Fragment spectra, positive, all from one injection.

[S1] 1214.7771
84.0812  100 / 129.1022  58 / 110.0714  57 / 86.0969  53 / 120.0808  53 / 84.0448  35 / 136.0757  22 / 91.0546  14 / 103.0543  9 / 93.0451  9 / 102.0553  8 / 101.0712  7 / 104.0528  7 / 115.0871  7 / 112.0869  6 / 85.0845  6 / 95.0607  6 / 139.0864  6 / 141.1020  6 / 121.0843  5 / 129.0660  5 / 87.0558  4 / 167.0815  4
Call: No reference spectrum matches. Formula: undetermined. Fragments with one fitting formula: 120.0808 C8H10N+, 115.0871 C5H11N2O+, 112.0869 C5H10N3+, 110.0714 C5H8N3+, 103.0543 C8H7+, 102.0553 C4H8NO2+, 101.0712 C4H9N2O+, 95.0607 C5H7N2+, 93.0451 C5H5N2+, 91.0546 C7H7+, 86.0969 C5H12N+, 84.0812 C5H10N+, 84.0448 C4H6NO+. Possible markers: 120.0808 (phenylalanine immonium), 110.0714 (histidine immonium), 86.0969 (leucine or isoleucine immonium). Elutes at 6.1 min.

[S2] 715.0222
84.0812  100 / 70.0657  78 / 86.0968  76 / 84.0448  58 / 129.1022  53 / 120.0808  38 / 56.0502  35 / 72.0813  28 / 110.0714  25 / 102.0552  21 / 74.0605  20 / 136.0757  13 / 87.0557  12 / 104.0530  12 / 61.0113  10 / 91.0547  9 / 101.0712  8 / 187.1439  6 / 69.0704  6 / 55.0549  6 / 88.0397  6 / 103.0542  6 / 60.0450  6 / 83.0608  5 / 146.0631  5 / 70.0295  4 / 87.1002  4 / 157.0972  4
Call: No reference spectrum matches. Formula: undetermined. Fragments with one fitting formula: 120.0808 C8H10N+, 110.0714 C5H8N3+, 103.0542 C8H7+, 102.0552 C4H8NO2+, 101.0712 C4H9N2O+, 91.0547 C7H7+, 88.0397 C3H6NO2+, 87.0557 C3H7N2O+, 86.0968 C5H12N+, 84.0812 C5H10N+, 84.0448 C4H6NO+, 83.0608 C4H7N2+, 74.0605 C3H8NO+, 72.0813 C4H10N+, 70.0657 C4H8N+, 69.0704 C5H9+, 60.0450 C2H6NO+, 56.0502 C3H6N+, 55.0549 C4H7+. Possible markers: 120.0808 (phenylalanine immonium), 110.0714 (histidine immonium), 86.0968 (leucine or isoleucine immonium). Elutes at 6.1 min.

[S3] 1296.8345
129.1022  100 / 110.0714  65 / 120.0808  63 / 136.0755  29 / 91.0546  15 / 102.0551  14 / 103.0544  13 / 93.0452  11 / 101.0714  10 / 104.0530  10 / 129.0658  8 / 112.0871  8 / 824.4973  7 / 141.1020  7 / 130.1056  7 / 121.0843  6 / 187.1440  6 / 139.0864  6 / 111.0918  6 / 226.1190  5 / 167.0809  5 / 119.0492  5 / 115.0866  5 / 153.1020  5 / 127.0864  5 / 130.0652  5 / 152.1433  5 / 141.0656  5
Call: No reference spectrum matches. Formula: undetermined. Fragments with one fitting formula: 129.0658 C5H9N2O2+, 120.0808 C8H10N+, 115.0866 C5H11N2O+, 112.0871 C5H10N3+, 111.0918 C6H11N2+, 110.0714 C5H8N3+, 103.0544 C8H7+, 102.0551 C4H8NO2+, 101.0714 C4H9N2O+, 93.0452 C5H5N2+, 91.0546 C7H7+. Possible markers: 120.0808 (phenylalanine immonium), 110.0714 (histidine immonium). Elutes at 6.1 min.

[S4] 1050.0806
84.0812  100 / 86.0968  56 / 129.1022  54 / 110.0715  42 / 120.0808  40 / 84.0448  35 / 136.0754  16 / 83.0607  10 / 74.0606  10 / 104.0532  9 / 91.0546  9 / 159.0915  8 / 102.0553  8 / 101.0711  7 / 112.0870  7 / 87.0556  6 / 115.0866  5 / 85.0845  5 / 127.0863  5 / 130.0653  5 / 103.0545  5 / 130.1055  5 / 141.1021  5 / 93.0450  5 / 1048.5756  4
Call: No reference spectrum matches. Formula: undetermined. Fragments with one fitting formula: 159.0915 C10H11N2+, 130.0653 C9H8N+, 120.0808 C8H10N+, 115.0866 C5H11N2O+, 112.0870 C5H10N3+, 110.0715 C5H8N3+, 102.0553 C4H8NO2+, 101.0711 C4H9N2O+, 91.0546 C7H7+, 87.0556 C3H7N2O+, 86.0968 C5H12N+, 84.0812 C5H10N+, 84.0448 C4H6NO+, 83.0607 C4H7N2+, 74.0606 C3H8NO+. Possible markers: 120.0808 (phenylalanine immonium), 110.0715 (histidine immonium), 86.0968 (leucine or isoleucine immonium). Elutes at 6.1 min.

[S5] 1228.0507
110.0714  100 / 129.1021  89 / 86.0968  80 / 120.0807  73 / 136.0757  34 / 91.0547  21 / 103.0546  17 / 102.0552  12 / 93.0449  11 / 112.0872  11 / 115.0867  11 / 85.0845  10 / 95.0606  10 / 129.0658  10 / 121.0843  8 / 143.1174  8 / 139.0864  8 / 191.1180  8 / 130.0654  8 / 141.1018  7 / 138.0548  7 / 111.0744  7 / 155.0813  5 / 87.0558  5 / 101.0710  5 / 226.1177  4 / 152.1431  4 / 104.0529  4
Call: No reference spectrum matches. Formula: undetermined. Fragments with one fitting formula: 130.0654 C9H8N+, 129.0658 C5H9N2O2+, 120.0807 C8H10N+, 115.0867 C5H11N2O+, 112.0872 C5H10N3+, 110.0714 C5H8N3+, 103.0546 C8H7+, 102.0552 C4H8NO2+, 95.0606 C5H7N2+, 93.0449 C5H5N2+, 91.0547 C7H7+, 86.0968 C5H12N+. Possible markers: 120.0807 (phenylalanine immonium), 110.0714 (histidine immonium), 91.0547 (benzyl or tropylium). Elutes at 6.1 min.

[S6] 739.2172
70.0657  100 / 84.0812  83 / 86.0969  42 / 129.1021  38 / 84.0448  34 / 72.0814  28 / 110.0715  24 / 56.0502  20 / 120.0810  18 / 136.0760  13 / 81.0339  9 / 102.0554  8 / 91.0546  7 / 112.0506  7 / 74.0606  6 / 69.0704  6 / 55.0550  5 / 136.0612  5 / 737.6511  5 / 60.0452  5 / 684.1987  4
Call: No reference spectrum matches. Formula: undetermined. Fragments with one fitting formula: 136.0760 C8H10NO+, 120.0810 C8H10N+, 112.0506 C4H6N3O+, 110.0715 C5H8N3+, 102.0554 C4H8NO2+, 91.0546 C7H7+, 86.0969 C5H12N+, 84.0812 C5H10N+, 84.0448 C4H6NO+, 81.0339 C5H5O+, 74.0606 C3H8NO+, 72.0814 C4H10N+, 70.0657 C4H8N+, 69.0704 C5H9+, 56.0502 C3H6N+, 55.0550 C4H7+. Possible markers: 120.0810 (phenylalanine immonium), 110.0715 (histidine immonium), 86.0969 (leucine or isoleucine immonium). Elutes at 6.2 min.

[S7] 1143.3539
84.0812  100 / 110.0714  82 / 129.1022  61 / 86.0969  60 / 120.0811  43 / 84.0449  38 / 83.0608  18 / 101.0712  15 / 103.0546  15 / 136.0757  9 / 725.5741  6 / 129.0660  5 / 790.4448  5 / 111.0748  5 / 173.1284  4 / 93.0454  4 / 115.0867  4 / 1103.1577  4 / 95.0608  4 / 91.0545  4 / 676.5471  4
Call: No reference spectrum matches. Formula: undetermined. Fragments with one fitting formula: 129.0660 C5H9N2O2+, 120.0811 C8H10N+, 110.0714 C5H8N3+, 103.0546 C8H7+, 101.0712 C4H9N2O+, 86.0969 C5H12N+, 84.0812 C5H10N+, 84.0449 C4H6NO+, 83.0608 C4H7N2+. Possible markers: 120.0811 (phenylalanine immonium), 110.0714 (histidine immonium), 86.0969 (leucine or isoleucine immonium). Elutes at 6.2 min.

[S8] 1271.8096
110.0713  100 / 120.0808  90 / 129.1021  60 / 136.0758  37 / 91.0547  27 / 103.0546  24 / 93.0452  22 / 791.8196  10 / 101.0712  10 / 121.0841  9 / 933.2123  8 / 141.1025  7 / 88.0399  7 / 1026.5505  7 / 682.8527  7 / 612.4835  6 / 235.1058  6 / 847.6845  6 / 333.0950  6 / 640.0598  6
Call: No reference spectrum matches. Formula: undetermined. Fragments with one fitting formula: 141.1025 C7H13N2O+, 120.0808 C8H10N+, 110.0713 C5H8N3+, 103.0546 C8H7+, 101.0712 C4H9N2O+, 93.0452 C5H5N2+, 91.0547 C7H7+, 88.0399 C3H6NO2+. Possible markers: 120.0808 (phenylalanine immonium), 110.0713 (histidine immonium), 91.0547 (benzyl or tropylium). Elutes at 6.3 min.

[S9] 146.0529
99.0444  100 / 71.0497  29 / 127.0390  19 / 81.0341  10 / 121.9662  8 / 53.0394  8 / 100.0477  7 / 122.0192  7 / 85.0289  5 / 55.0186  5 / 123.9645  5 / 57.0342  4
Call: Composition C6H9O4+; not identified further. What was isolated is the M+1 isotope of that ion. Confidence 0.98. Elutes at 6.7 min.

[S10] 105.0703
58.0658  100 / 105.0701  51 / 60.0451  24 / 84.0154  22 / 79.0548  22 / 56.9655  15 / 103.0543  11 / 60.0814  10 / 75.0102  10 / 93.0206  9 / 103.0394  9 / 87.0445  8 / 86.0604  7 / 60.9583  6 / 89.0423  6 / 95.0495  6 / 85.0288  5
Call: Best ion formula, uncertain: C8H9+. May be an in-source fragment. Some main peaks are unassigned, so the spectrum may be mixed. Elutes at 7.5 min.

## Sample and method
Sample origin: Mus musculus
Acquired on: Q Exactive Plus
Preparation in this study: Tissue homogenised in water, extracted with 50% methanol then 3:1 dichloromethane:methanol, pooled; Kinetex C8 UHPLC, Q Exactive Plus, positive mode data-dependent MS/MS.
Health: acute Chagas disease
Time: 17 days after infection
Strain: C3H/HeJ
Treatment: infected, carnitine
Material: oesophagus
Method: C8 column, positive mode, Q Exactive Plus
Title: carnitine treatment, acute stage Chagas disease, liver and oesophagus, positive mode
Tags: Chagas disease, treatment, carnitine, benznidazole, liver, oesophagus
MassIVE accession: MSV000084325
